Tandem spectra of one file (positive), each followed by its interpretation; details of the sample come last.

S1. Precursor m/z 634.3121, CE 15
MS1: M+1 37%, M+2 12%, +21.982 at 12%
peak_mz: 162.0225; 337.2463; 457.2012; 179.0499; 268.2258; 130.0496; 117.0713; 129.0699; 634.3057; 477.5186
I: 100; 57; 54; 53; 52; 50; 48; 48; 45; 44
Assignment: Fragments with one fitting formula: 130.0496 C5H8NO3+, 129.0699 C10H9+, 117.0713 C9H9+. Retention time: 721 s.

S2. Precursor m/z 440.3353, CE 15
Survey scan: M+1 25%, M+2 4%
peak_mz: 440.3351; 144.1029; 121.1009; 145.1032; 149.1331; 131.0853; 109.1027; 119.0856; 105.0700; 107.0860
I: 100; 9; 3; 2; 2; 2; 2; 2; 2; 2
annotation: C25H46NO5+ (precursor); C7H14NO2+; C9H13+; -; C11H17+; C10H11+; -; C9H11+; C8H9+; C8H11+
Assignment: Ion C25H46NO5+, likely [M+H]+ of C25H45NO5; structure open. Retention time: 719 s.
Ranked candidates for C25H45NO5 [M+H]+: CCCCCC=CCC=CCCCCCC(O)CC(=O)OC(CCC(=O)[O-])[N+](C)(C)C (in silico): 0.15 | something else: 0.85

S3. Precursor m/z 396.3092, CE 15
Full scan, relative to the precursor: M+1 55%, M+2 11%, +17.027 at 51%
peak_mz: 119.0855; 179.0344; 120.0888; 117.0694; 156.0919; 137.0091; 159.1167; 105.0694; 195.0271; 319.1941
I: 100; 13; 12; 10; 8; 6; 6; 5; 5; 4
annotation: C9H11+; -; -; C9H9+; -; -; C12H15+; C8H9+; -; -
Assignment: Best ion formula, uncertain: C23H42NO4+. A better scan would help confirm this. Retention time: 722 s.

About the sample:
Instrument: Waters SYNAPT G2-S
